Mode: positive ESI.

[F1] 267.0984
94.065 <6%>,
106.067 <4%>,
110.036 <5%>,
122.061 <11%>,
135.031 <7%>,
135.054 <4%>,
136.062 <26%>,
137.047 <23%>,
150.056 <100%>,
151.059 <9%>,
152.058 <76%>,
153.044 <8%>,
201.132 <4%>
Ranked ion formulas (unconfirmed): C12H15N2O5+ (82% of fragment height). The first would be C12H14N2O5 as [M+H]+. Under C12H15N2O5+: assigned ions: 152.058 C4H10NO5+, 150.056 C8H8NO2+, 137.047 C4H9O5+, 136.062 C4H10NO4+, 135.031 C4H7O5+, 122.061 C7H8NO+, 94.065 C6H8N+. Eluted at 0.4 min.

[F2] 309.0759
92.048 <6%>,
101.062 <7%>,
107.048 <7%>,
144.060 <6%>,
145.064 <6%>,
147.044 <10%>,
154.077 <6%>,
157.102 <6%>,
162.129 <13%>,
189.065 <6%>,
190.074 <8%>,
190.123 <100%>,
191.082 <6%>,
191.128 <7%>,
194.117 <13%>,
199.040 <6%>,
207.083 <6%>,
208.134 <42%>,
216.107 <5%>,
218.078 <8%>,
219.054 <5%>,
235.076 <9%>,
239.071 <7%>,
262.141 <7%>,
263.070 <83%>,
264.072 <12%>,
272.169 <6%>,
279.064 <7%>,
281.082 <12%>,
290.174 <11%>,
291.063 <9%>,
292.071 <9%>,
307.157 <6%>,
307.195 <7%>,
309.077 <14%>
Best ion formula, uncertain: C18H13O5+. Eluted at 3.0 min.

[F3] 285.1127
107.050 <29%> <C7H7O+>,
108.052 <6%>,
117.069 <14%> <C9H9+>,
119.090 <7%>,
131.049 <13%> <C9H7O+>,
132.056 <6%>,
145.066 <23%> <C10H9O+>,
165.070 <6%> <C13H9+>,
169.062 <11%>,
171.039 <7%>,
178.079 <13%>,
179.084 <25%>,
181.065 <10%> <C13H9O+>,
182.073 <20%>,
183.078 <6%>,
185.059 <7%>,
196.085 <6%>,
197.058 <6%>,
197.091 <11%>,
205.015 <8%>,
207.079 <39%>,
208.086 <11%>,
209.049 <7%>,
210.068 <51%>,
211.074 <10%>,
221.096 <12%> <C16H13O+>,
224.086 <6%>,
225.091 <100%> <C15H13O2+>,
226.094 <20%>,
227.060 <14%>,
239.107 <8%> <C16H15O2+>,
245.071 <9%>,
249.092 <14%> <C17H13O2+>,
261.042 <7%>,
267.100 <8%>,
270.205 <10%>
Ion C17H17O4+, likely [M+H]+ of C17H16O4; structure open. Eluted at 3.6 min.

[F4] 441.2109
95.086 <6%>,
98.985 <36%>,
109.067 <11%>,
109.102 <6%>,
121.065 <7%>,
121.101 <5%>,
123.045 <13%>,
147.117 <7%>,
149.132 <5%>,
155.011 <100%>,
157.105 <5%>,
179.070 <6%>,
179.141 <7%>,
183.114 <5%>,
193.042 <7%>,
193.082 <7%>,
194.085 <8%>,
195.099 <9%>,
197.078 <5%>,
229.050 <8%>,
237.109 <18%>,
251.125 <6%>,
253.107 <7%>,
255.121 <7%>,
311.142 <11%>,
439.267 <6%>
By mass alone: 109.102 C8H13+, 95.086 C7H11+. Eluted at 6.3 min.

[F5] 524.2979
67.058 <5%>,
88.039 <7%> <C3H6NO2+>,
98.985 <5%> <H4O4P+>,
109.104 <6%>,
111.079 <10%>,
116.072 <23%> <C5H10NO2+>,
123.044 <8%>,
123.083 <9%>,
135.117 <12%> <C10H15+>,
143.087 <6%> <C11H11+>,
149.133 <6%> <C11H17+>,
155.010 <19%> <C3H8O5P+>,
173.022 <9%> <C3H10O6P+>,
177.093 <12%> <C11H13O2+>,
178.099 <6%>,
181.085 <6%>,
209.081 <7%> <C11H13O4+>,
223.096 <7%>,
237.108 <8%>,
251.162 <6%>,
283.122 <5%>,
295.150 <10%>,
311.251 <6%>,
313.273 <14%> <C19H37O3+>,
337.163 <6%>,
339.291 <100%> <C21H39O3+>,
340.295 <28%>,
351.184 <9%>,
352.286 <5%> <C21H38NO3+>,
465.329 <11%>,
485.309 <6%>
Likely the lipid LPS 18:1 (C24H46NO9P, [M+H]+). Eluted at 6.5 min.

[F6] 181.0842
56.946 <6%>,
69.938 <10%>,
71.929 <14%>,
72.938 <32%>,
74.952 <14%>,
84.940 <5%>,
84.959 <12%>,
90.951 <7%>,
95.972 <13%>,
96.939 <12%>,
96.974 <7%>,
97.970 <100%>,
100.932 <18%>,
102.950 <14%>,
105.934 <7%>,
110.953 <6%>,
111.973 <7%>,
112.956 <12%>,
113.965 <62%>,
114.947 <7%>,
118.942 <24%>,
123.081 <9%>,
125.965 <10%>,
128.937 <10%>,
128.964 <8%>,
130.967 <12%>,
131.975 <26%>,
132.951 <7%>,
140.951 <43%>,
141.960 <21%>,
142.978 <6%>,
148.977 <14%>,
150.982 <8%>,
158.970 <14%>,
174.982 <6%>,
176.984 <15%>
Likely inorganic or metal-containing ion. Eluted at 12.3 min.

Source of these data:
Species: Rhinoceros unicornis
Instrument: maXis
Study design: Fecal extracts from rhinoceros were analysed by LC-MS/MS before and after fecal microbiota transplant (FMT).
Preparation in this study: Fecal samples extracted with standard methanol extraction; Bruker maXis Impact QTOF, C18 reversed-phase UHPLC, positive polarity LC-MS/MS.
Extract: methanol
Method: maXis C18 UHPLC positive
Material: feces
Title: SD Zoo - Rhino FMT - Maxis
Tags: Rhino, fecal
